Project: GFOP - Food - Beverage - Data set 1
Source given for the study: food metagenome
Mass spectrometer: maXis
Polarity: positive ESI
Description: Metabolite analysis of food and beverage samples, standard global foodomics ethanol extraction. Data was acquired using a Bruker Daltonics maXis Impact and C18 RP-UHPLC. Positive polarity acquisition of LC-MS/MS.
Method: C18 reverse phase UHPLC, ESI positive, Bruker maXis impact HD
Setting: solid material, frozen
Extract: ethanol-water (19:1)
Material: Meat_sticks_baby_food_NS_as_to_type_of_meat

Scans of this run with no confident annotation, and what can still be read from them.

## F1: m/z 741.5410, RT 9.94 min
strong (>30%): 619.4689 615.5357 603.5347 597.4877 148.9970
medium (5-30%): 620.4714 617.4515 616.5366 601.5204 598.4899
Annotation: Unknown.

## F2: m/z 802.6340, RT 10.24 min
strong (>30%): 677.6242 676.6249 [C43H82NO4+ (loss of C2H7O4P)]
medium (5-30%): 800.4789 799.5858 799.4770 678.6272 677.5429 673.5953 672.5923 [C43H78NO4+ (loss of C2H11O4P)] 298.2746 [C18H36NO2+]
Annotation: Tentatively the lipid PC 37:1 (C45H88NO8P, [M+H]+). Estimated probability 0.53.

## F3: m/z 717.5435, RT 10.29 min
strong (>30%): 595.4700 592.5378 591.5351 [C38H71O4+ (loss of C2H7O4P)] 575.5065 148.9981
medium (5-30%): 596.4785 589.5229 588.5099 [C38H68O4+•] 576.5050 573.4885 [C37H65O4+ (loss of C3H13O4P)]
Annotation: Tentatively the lipid PA 37:1 (C40H77O8P, [M+H]+). Estimated probability 0.60.

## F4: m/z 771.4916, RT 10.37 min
strong (>30%): 771.4930 [precursor] 650.6068 645.4857 629.5470 [C41H73O4+ (loss of C2NaO4P)] 148.9977 [C2H7NaO4P+]
medium (5-30%): 651.6114 646.4880 630.5536 603.5391 280.2608
Annotation: Ion C43H73NaO8P+, likely [M+Na]+ of C43H73O8P; structure open. Estimated probability 0.73.
Candidates for C43H73O8P [M+Na]+, with the chance of each: 0.30 CCC=CCC=CCC=CCCCCCCCCCC(=O)OC(COC(=O)CCCCCCCC=CCC=CCC=CCC)COP(=O)(O)OCC; 0.06 CCC=CCC=CCC=CCC=CCCCCCCCCC(=O)OC(COC(=O)CCCCCCCC=CCC=CCCC)COP(=O)(O)OCC; 0.05 CCC=CCC=CCC=CCCCCCCCCCC(=O)OCC(COP(=O)(O)OCC)OC(=O)CCCCCCCC=CCC=CCC=CCC (in silico); 0.59 something else

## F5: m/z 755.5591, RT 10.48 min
strong (>30%): 630.5549 629.5498 [C41H73O4+ (loss of C2H7O4P)]
medium (5-30%): 752.5284 631.5587 626.5186 369.3369 [C23H45O3+] 261.2213 [C18H29O+] 183.0412 [C5H12O5P+] 148.9976
weak (<5%): 335.2594 [C21H35O3+]
Annotation: Ion C43H80O8P+, likely [M+H]+ of C43H79O8P; structure open. Class: Glycerophospholipids. Estimated probability 0.98.
Candidates for C43H79O8P [M+H]+, with the chance of each: 0.30 CCC=CCC=CCC=CCCCCCCCC(=O)OC(COC(=O)CCCCCCCCCCCCCCCCCCC)COP(=O)(O)OCC; 0.04 CCCCCCC=CCC=CCCCCCCCCCC(=O)OC(COC(=O)CCCCCCCC=CCCCCCCC)COP(=O)(O)OCC; 0.66 something else

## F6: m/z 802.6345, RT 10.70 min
strong (>30%): 799.5244 677.6267 676.6238 [C43H82NO4+ (loss of C2H7O4P)]
medium (5-30%): 800.5225 678.6291 677.5491 [C38H78O7P+ (loss of C7H11NO)] 630.5563 [C37H77NO4P+ (loss of C8H12O4)] 629.5490 298.2737 [C18H36NO2+] 148.9991 [C4H6O4P+]
Annotation: Tentatively the lipid PC 37:1 (C45H88NO8P, [M+H]+). Estimated probability 0.53.

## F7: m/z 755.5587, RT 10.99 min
strong (>30%): 630.5538 629.5501 [C41H73O4+ (loss of C2H7O4P)]
medium (5-30%): 631.5583 369.3370 [C23H45O3+] 335.2580 [C21H35O3+] 261.2209 [C18H29O+] 183.0415 [C5H12O5P+]
weak (<5%): 317.2485 [C21H33O2+] 148.9960 135.1169
Annotation: Ion C43H80O8P+, likely [M+H]+ of C43H79O8P; structure open. Class: Glycerophospholipids. Estimated probability 0.98.
Candidates for C43H79O8P [M+H]+, with the chance of each: 0.30 CCC=CCC=CCC=CCCCCCCCC(=O)OC(COC(=O)CCCCCCCCCCCCCCCCCCC)COP(=O)(O)OCC; 0.04 CCCCCCC=CCC=CCCCCCCCCCC(=O)OC(COC(=O)CCCCCCCC=CCCCCCCC)COP(=O)(O)OCC; 0.66 something else

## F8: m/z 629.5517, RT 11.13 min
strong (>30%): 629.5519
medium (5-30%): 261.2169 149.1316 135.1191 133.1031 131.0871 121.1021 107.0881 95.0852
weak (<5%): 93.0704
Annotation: Best ion formula, uncertain: C41H73O4+.

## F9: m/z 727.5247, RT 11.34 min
strong (>30%): 603.5335 [C39H71O4+ (loss of C2H5O4P)] 602.5215 601.5199 [C39H69O4+ (loss of C2H7O4P)] 600.5074 599.5024 [C39H67O4+ (loss of C2H9O4P)] 148.9971
medium (5-30%): 725.4998 724.4937 604.5368 598.4917
Annotation: Ion C41H76O8P+, likely [M+H]+ of C41H75O8P; structure open. Estimated probability 0.90.
Candidates for C41H75O8P [M+H]+, with the chance of each: 0.30 CCCCCC=CCC=CCCCCCCCC(=O)OC(COC(=O)CCCCCCCC=CCCCCCCCC)COP(=O)(O)OCC; 0.04 CCCCCC=CCC=CCCCCCCCCCC(=O)OC(COC(=O)CCCCCCCC=CCCCCCC)COP(=O)(O)OCC; 0.66 something else

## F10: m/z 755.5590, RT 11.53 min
strong (>30%): 630.5544 629.5504 [C41H73O4+ (loss of C2H7O4P)]
medium (5-30%): 752.5273 631.5527 573.4886 [C37H65O4+ (loss of C6H15O4P)] 369.3377 [C23H45O3+] 335.2545 261.2224 183.0404 148.9967
Annotation: Ion C43H80O8P+, likely [M+H]+ of C43H79O8P; structure open. Class: Glycerophospholipids. Estimated probability 0.97.
Candidates for C43H79O8P [M+H]+, with the chance of each: 0.30 CCC=CCC=CCC=CCCCCCCCC(=O)OC(COC(=O)CCCCCCCCCCCCCCCCCCC)COP(=O)(O)OCC; 0.04 CCCCCCC=CCC=CCCCCCCCCCC(=O)OC(COC(=O)CCCCCCCC=CCCCCCCC)COP(=O)(O)OCC; 0.66 something else

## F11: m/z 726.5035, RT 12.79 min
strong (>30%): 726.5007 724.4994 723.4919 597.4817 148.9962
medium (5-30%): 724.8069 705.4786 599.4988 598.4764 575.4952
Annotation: Composition C38H74NNaO8P+; not identified further. Another ion of the same compound would help confirm this.
